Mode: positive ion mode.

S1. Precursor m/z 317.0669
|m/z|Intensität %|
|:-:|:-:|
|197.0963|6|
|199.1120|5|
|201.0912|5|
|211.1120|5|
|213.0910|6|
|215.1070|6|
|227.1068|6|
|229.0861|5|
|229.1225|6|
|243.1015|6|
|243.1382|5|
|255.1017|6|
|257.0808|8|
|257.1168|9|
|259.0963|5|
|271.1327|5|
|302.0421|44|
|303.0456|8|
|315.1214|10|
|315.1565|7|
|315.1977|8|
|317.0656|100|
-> Best ion formula, uncertain: C16H13O7+. Eluted at 374 s.

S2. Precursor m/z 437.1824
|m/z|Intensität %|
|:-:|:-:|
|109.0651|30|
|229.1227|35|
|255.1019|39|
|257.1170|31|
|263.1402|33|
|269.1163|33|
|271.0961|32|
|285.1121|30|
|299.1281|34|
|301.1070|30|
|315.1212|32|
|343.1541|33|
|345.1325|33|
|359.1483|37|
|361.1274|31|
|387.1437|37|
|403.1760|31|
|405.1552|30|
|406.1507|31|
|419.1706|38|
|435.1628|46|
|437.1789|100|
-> Best ion formula, uncertain: C22H29O9+. Eluted at 385 s.
Peaks:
109.0651 = C7H9O+
229.1227 = C15H17O2+
255.1019 = C16H15O3+
257.1170 = C16H17O3+
271.0961 = C16H15O4+
285.1121 = C17H17O4+
299.1281 = C18H19O4+
301.1070 = C17H17O5+
343.1541 = C20H23O5+ loss of C2H6O4
345.1325 = C19H21O6+ loss of C3H8O3
359.1483 = C20H23O6+ loss of C2H6O3
361.1274 = C19H21O7+ loss of C3H8O2
387.1437 = C21H23O7+ loss of CH6O2
405.1552 = C21H25O8+ loss of CH4O
419.1706 = C22H27O8+ loss of H2O
437.1789 = precursor

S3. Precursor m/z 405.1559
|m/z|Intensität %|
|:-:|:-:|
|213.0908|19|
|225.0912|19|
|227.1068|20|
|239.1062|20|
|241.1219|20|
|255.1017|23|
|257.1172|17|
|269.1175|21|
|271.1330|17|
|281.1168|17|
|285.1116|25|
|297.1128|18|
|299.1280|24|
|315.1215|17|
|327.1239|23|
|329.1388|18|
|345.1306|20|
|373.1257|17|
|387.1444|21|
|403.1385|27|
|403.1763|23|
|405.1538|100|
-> Best ion formula, uncertain: C21H25O8+. Eluted at 373 s.
Peaks:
213.0908 = C14H13O2+
225.0912 = C15H13O2+
227.1068 = C15H15O2+
239.1062 = C16H15O2+
241.1219 = C16H17O2+
255.1017 = C16H15O3+
257.1172 = C16H17O3+
269.1175 = C17H17O3+
271.1330 = C17H19O3+
281.1168 = C18H17O3+
285.1116 = C17H17O4+
297.1128 = C18H17O4+
299.1280 = C18H19O4+
327.1239 = C19H19O5+ loss of C2H6O3
329.1388 = C19H21O5+ loss of C2H4O3
387.1444 = C21H23O7+ loss of H2O
405.1538 = precursor

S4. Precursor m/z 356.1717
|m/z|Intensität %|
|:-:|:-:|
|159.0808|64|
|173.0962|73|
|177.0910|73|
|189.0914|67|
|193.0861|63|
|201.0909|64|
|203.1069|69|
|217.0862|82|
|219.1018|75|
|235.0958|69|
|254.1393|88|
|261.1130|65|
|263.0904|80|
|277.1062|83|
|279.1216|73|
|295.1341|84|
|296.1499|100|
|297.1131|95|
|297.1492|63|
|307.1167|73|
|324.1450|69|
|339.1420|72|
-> Best ion formula, uncertain: C17H26NO7+. Eluted at 379 s.
Peaks:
159.0808 = C11H11O+
173.0962 = C12H13O+
177.0910 = C11H13O2+
189.0914 = C12H13O2+
193.0861 = C11H13O3+
203.1069 = C13H15O2+
219.1018 = C13H15O3+
235.0958 = C13H15O4+
254.1393 = C13H20NO4+
261.1130 = C15H17O4+ loss of C2H9NO3
277.1062 = C15H17O5+ loss of C2H9NO2
296.1499 = C15H22NO5+ loss of C2H4O2
307.1167 = C16H19O6+ loss of CH7NO
324.1450 = C16H22NO6+ loss of CH4O

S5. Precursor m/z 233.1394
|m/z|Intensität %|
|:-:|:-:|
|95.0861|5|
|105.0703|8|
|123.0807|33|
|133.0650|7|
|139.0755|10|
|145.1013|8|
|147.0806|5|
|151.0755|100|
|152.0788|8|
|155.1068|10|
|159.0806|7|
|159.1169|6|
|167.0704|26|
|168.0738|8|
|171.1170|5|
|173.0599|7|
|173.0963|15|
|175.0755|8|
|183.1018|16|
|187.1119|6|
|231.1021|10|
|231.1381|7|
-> Ion C11H21O5+, likely [M+H]+ of C11H20O5; structure open. Eluted at 372 s.
Peaks:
95.0861 = C7H11+
105.0703 = C8H9+
123.0807 = C8H11O+
133.0650 = C9H9O+
139.0755 = C8H11O2+ loss of C3H10O3
147.0806 = C10H11O+ loss of CH10O4
151.0755 = C9H11O2+ loss of C2H10O3
155.1068 = C9H15O2+ loss of C2H6O3
167.0704 = C9H11O3+ loss of C2H10O2
183.1018 = C10H15O3+ loss of CH6O2

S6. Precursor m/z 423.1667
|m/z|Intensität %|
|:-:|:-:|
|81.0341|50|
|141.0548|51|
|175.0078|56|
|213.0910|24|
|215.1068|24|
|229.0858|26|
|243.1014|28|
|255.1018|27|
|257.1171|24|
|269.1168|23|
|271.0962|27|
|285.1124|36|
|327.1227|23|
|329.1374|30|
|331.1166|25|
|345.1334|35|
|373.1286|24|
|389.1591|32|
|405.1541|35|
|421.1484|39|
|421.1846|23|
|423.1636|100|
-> Best ion formula, uncertain: C21H27O9+. Eluted at 381 s.
Peaks:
81.0341 = C5H5O+
141.0548 = C7H9O3+
213.0910 = C14H13O2+
215.1068 = C14H15O2+
229.0858 = C14H13O3+
243.1014 = C15H15O3+
255.1018 = C16H15O3+
257.1171 = C16H17O3+
269.1168 = C17H17O3+
271.0962 = C16H15O4+
285.1124 = C17H17O4+
327.1227 = C19H19O5+ loss of C2H8O4
329.1374 = C19H21O5+ loss of C2H6O4
331.1166 = C18H19O6+ loss of C3H8O3
345.1334 = C19H21O6+ loss of C2H6O3
373.1286 = C20H21O7+ loss of CH6O2
405.1541 = C21H25O8+ loss of H2O
423.1636 = precursor

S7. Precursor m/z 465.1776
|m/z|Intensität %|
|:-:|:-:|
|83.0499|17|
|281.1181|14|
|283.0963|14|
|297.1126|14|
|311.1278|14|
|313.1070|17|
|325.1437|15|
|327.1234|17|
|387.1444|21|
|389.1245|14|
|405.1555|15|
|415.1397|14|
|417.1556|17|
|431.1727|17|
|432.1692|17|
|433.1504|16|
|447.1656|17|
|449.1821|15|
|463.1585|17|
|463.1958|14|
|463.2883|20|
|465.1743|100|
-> Best ion formula, uncertain: C23H29O10+. Eluted at 372 s.
Peaks:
83.0499 = C5H7O+
281.1181 = C18H17O3+
283.0963 = C17H15O4+
297.1126 = C18H17O4+
311.1278 = C19H19O4+
313.1070 = C18H17O5+
325.1437 = C20H21O4+
327.1234 = C19H19O5+
387.1444 = C21H23O7+ loss of C2H6O3
389.1245 = C20H21O8+ loss of C3H8O2
405.1555 = C21H25O8+ loss of C2H4O2
415.1397 = C22H23O8+ loss of CH6O2
417.1556 = C22H25O8+ loss of CH4O2
433.1504 = C22H25O9+ loss of CH4O
447.1656 = C23H27O9+ loss of H2O
465.1743 = precursor

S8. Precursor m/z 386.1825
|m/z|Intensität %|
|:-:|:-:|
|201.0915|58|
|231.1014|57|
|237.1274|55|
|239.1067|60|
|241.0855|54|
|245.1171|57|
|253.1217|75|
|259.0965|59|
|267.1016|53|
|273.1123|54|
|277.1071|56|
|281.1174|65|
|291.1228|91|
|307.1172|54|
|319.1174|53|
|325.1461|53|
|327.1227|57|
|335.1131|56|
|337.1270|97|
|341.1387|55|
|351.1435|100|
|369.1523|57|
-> Ion C18H28NO8+, likely [M+NH4]+ of C18H24O8; structure open. Eluted at 377 s.
Peaks:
201.0915 = C13H13O2+
237.1274 = C17H17O+
239.1067 = C16H15O2+
241.0855 = C15H13O3+
245.1171 = C15H17O3+
253.1217 = C17H17O2+
259.0965 = C15H15O4+
267.1016 = C17H15O3+
273.1123 = C16H17O4+
277.1071 = C15H17O5+
291.1228 = C16H19O5+ loss of C2H9NO3
307.1172 = C16H19O6+ loss of C2H9NO2
319.1174 = C17H19O6+ loss of CH9NO2
351.1435 = C18H23O7+ loss of H2O + NH3

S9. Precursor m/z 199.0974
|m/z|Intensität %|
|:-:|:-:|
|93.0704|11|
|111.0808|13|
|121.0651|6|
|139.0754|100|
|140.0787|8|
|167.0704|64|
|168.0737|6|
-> Ion C10H15O4+, likely [M+H]+ of C10H14O4; structure open. Eluted at 377 s.
Peaks:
93.0704 = C7H9+
111.0808 = C7H11O+ loss of C3H4O3
121.0651 = C8H9O+ loss of C2H6O3
139.0754 = C8H11O2+ loss of C2H4O2
167.0704 = C9H11O3+ loss of CH4O

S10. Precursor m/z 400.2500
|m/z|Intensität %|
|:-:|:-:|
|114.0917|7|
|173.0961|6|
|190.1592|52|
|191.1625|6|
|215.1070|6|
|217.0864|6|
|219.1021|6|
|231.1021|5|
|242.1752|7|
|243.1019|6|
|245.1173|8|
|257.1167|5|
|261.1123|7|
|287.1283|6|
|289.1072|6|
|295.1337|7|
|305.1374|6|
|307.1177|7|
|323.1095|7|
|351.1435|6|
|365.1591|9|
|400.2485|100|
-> Best ion formula, uncertain: C24H34NO4+. Eluted at 382 s.
Peaks:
114.0917 = C6H12NO+
173.0961 = C12H13O+
190.1592 = C13H20N+
215.1070 = C14H15O2+
217.0864 = C13H13O3+
219.1021 = C13H15O3+
231.1021 = C14H15O3+
242.1752 = C13H24NO3+
243.1019 = C15H15O3+
245.1173 = C15H17O3+
257.1167 = C16H17O3+
261.1123 = C15H17O4+
287.1283 = C17H19O4+
400.2485 = precursor

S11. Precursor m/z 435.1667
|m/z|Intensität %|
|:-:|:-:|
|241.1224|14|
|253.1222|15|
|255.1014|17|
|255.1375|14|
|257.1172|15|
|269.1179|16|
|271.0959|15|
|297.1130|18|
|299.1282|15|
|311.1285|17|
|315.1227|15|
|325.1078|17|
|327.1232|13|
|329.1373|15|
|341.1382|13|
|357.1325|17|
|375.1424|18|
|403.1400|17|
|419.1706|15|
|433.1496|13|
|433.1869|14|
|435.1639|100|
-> Ion C22H27O9+, likely [M+H]+ of C22H26O9; structure open. Eluted at 380 s.
Peaks:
241.1224 = C16H17O2+
253.1222 = C17H17O2+
255.1014 = C16H15O3+
255.1375 = C17H19O2+
257.1172 = C16H17O3+
269.1179 = C17H17O3+
271.0959 = C16H15O4+
297.1130 = C18H17O4+
299.1282 = C18H19O4+
311.1285 = C19H19O4+
315.1227 = C18H19O5+
325.1078 = C19H17O5+
327.1232 = C19H19O5+
329.1373 = C19H21O5+
341.1382 = C20H21O5+ loss of C2H6O4
357.1325 = C20H21O6+ loss of C2H6O3
403.1400 = C21H23O8+ loss of CH4O
435.1639 = precursor

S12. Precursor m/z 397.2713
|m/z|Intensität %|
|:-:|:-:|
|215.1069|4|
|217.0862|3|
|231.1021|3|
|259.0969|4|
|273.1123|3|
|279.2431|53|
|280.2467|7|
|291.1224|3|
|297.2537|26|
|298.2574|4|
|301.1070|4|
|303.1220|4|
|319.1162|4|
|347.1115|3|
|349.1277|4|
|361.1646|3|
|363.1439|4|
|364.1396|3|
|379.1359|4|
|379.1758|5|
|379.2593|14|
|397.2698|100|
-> Best ion formula, uncertain: C21H37N2O5+. Eluted at 373 s.
Peaks:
215.1069 = C14H15O2+
217.0862 = C13H13O3+
279.2431 = C17H31N2O+
297.2537 = C17H33N2O2+
379.2593 = C21H35N2O4+ loss of H2O
397.2698 = precursor

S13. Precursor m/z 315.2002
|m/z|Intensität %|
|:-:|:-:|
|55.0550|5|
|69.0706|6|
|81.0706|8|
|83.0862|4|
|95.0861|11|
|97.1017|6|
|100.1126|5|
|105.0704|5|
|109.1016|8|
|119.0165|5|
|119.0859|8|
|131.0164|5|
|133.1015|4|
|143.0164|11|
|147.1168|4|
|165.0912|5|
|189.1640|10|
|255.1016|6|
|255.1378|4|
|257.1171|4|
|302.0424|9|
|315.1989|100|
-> Small ions: 109.1016 C8H13+, 105.0704 C8H9+, 100.1126 C6H14N+, 97.1017 C7H13+, 95.0861 C7H11+, 83.0862 C6H11+, 81.0706 C6H9+, 69.0706 C5H9+, 55.0550 C4H7+. Eluted at 376 s.

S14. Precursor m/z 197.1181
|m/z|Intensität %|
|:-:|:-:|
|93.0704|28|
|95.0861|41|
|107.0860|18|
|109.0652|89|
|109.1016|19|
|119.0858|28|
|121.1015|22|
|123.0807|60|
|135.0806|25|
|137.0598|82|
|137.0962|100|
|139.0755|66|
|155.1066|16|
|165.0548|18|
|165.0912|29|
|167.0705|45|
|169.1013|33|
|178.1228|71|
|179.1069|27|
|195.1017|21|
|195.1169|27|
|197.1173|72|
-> Ion C11H17O3+, likely [M+H]+ of C11H16O3; structure open. Eluted at 381 s.
Peaks:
93.0704 = C7H9+
95.0861 = C7H11+
107.0860 = C8H11+ loss of C3H6O3
109.0652 = C7H9O+ loss of C4H8O2
109.1016 = C8H13+ loss of C3H4O3
119.0858 = C9H11+ loss of C2H6O3
121.1015 = C9H13+ loss of C2H4O3
123.0807 = C8H11O+ loss of C3H6O2
135.0806 = C9H11O+ loss of C2H6O2
137.0598 = C8H9O2+ loss of C3H8O
137.0962 = C9H13O+ loss of C2H4O2
139.0755 = C8H11O2+ loss of C3H6O
155.1066 = C9H15O2+ loss of C2H2O
165.0912 = C10H13O2+ loss of CH4O
167.0705 = C9H11O3+ loss of C2H6
179.1069 = C11H15O2+ loss of H2O
197.1173 = precursor

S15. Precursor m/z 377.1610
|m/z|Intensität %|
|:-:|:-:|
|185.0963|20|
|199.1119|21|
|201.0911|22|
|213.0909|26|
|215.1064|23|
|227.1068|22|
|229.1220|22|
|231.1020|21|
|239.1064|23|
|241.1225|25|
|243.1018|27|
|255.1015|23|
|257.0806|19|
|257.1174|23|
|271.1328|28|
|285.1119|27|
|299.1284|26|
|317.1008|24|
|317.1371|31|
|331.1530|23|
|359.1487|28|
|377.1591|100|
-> Ion C20H25O7+, likely [M+H]+ of C20H24O7; structure open. Eluted at 381 s.
Peaks:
185.0963 = C13H13O+
199.1119 = C14H15O+
201.0911 = C13H13O2+
213.0909 = C14H13O2+
215.1064 = C14H15O2+
227.1068 = C15H15O2+
229.1220 = C15H17O2+
231.1020 = C14H15O3+
239.1064 = C16H15O2+
241.1225 = C16H17O2+
243.1018 = C15H15O3+
255.1015 = C16H15O3+
257.0806 = C15H13O4+
257.1174 = C16H17O3+
271.1328 = C17H19O3+
285.1119 = C17H17O4+ loss of C3H8O3
299.1284 = C18H19O4+ loss of C2H6O3
331.1530 = C19H23O5+ loss of CH2O2
359.1487 = C20H23O6+ loss of H2O
377.1591 = precursor

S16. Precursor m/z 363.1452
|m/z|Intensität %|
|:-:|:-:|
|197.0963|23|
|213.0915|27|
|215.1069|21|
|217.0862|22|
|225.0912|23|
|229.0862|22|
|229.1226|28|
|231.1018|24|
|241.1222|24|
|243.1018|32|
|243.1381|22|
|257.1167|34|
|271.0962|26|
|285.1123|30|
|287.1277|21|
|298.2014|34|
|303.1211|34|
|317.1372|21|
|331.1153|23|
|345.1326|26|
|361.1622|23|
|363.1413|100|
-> Ion C19H23O7+, likely [M+H]+ of C19H22O7; structure open. Eluted at 381 s.
Peaks:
197.0963 = C14H13O+
213.0915 = C14H13O2+
215.1069 = C14H15O2+
217.0862 = C13H13O3+
225.0912 = C15H13O2+
229.0862 = C14H13O3+
229.1226 = C15H17O2+
231.1018 = C14H15O3+
241.1222 = C16H17O2+
243.1018 = C15H15O3+
243.1381 = C16H19O2+
257.1167 = C16H17O3+
271.0962 = C16H15O4+ loss of C3H8O3
285.1123 = C17H17O4+ loss of C2H6O3
287.1277 = C17H19O4+ loss of C2H4O3
345.1326 = C19H21O6+ loss of H2O
363.1413 = precursor
Structure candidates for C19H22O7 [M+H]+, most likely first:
0.14 Nagilactone C, CC(C)c1oc(=O)cc2c1C(O)C1OC(=O)C3(C)C(O)C4OC4C2(C)C13
0.86 not listed

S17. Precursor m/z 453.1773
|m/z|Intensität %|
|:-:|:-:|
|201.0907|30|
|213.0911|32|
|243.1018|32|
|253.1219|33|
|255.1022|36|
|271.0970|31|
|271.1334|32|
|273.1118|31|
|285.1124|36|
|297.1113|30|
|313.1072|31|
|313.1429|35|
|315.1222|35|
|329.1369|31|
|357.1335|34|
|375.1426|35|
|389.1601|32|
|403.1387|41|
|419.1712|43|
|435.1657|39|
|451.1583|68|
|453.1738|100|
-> Best ion formula, uncertain: C22H29O10+. Eluted at 380 s.
Peaks:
201.0907 = C13H13O2+
213.0911 = C14H13O2+
243.1018 = C15H15O3+
253.1219 = C17H17O2+
255.1022 = C16H15O3+
271.0970 = C16H15O4+
271.1334 = C17H19O3+
273.1118 = C16H17O4+
285.1124 = C17H17O4+
313.1429 = C19H21O4+
315.1222 = C18H19O5+
357.1335 = C20H21O6+ loss of C2H8O4
375.1426 = C20H23O7+ loss of C2H6O3
389.1601 = C21H25O7+ loss of CH2O2 + H2O
403.1387 = C21H23O8+ loss of CH6O2
435.1657 = C22H27O9+ loss of H2O
453.1738 = precursor

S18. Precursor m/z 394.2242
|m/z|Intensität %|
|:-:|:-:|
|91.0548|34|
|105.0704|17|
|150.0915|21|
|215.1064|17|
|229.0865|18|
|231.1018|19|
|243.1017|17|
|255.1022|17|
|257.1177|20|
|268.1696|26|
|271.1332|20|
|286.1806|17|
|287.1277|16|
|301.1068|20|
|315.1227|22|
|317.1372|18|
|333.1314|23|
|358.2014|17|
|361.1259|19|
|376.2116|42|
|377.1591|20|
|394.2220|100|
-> Best ion formula, uncertain: C21H32NO6+. Eluted at 375 s.

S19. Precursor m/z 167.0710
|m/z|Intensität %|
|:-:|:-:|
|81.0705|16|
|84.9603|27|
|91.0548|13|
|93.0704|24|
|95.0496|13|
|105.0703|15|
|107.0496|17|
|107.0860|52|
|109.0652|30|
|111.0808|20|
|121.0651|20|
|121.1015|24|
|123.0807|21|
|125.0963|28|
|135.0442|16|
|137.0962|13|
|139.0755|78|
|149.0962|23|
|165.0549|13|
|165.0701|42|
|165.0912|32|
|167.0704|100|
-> Ion C9H11O3+, likely [M+H]+ of C9H10O3; structure open. Eluted at 382 s.
Peaks:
81.0705 = C6H9+ loss of C3H2O3
91.0548 = C7H7+ loss of C2H4O3
93.0704 = C7H9+ loss of C2H2O3
95.0496 = C6H7O+ loss of C3H4O2
105.0703 = C8H9+ loss of CH2O3
107.0496 = C7H7O+ loss of C2H4O2
109.0652 = C7H9O+ loss of C2H2O2
111.0808 = C7H11O+ loss of C2O2
121.0651 = C8H9O+ loss of CH2O2
123.0807 = C8H11O+ loss of CO2
135.0442 = C8H7O2+ loss of CH4O
139.0755 = C8H11O2+ loss of CO
167.0704 = precursor

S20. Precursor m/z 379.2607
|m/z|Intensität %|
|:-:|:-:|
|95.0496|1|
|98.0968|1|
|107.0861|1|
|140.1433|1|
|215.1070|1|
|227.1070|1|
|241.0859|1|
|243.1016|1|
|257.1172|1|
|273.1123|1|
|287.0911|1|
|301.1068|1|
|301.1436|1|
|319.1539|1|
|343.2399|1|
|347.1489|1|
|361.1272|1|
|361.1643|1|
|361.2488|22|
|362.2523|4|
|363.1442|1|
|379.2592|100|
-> Ion C21H35N2O4+, likely [M+H]+ of C21H34N2O4; structure open. Eluted at 387 s.
Peaks:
95.0496 = C6H7O+
98.0968 = C6H12N+
107.0861 = C8H11+
140.1433 = C9H18N+
343.2399 = C21H31N2O2+ loss of 2 H2O
361.2488 = C21H33N2O3+ loss of H2O
379.2592 = precursor

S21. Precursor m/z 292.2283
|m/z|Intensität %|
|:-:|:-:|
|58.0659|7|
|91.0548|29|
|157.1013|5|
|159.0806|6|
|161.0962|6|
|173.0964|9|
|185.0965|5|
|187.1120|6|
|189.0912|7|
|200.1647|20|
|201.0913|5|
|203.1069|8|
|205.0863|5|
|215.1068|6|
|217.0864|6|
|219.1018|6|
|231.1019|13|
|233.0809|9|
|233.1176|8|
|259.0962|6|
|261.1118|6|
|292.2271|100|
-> Ion C18H30NO2+, likely [M+H]+ of C18H29NO2; structure open. Eluted at 376 s.

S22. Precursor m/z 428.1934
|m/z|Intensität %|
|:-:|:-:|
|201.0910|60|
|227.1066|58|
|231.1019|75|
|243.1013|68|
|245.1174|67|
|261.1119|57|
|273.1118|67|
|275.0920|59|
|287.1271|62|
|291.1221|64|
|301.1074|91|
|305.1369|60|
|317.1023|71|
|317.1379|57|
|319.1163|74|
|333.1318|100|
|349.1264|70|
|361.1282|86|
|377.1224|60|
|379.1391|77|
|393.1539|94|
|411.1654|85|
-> Best ion formula, uncertain: C20H30NO9+. Eluted at 378 s.
Peaks:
201.0910 = C13H13O2+
227.1066 = C15H15O2+
231.1019 = C14H15O3+
245.1174 = C15H17O3+
261.1119 = C15H17O4+
287.1271 = C17H19O4+
291.1221 = C16H19O5+
301.1074 = C17H17O5+
317.1023 = C17H17O6+
317.1379 = C18H21O5+
361.1282 = C19H21O7+ loss of CH9NO2
379.1391 = C19H23O8+ loss of CH7NO
393.1539 = C20H25O8+ loss of H2O + NH3
411.1654 = C20H27O9+ loss of NH3

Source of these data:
Listed for the study as a whole: Synechococcus, environmental samples
Mass spectrometer: Q Exactive HF-X
Study design: Interlaboratory comparison of LC-MS analysis of marine dissolved organic matter and algal extracts. Runs are replicate injections of DOM samples and blanks from one lab in positive mode.
Preparation in this study: Solid-phase extracted (PPL) marine DOM samples; LC-MS/MS on Q Exactive HF-X, positive ionisation, MS2 acquisition.
Method: positive mode, MS2, Q Exactive HF-X
Project: DOM Interlab-LCMS 2021 - lab 18
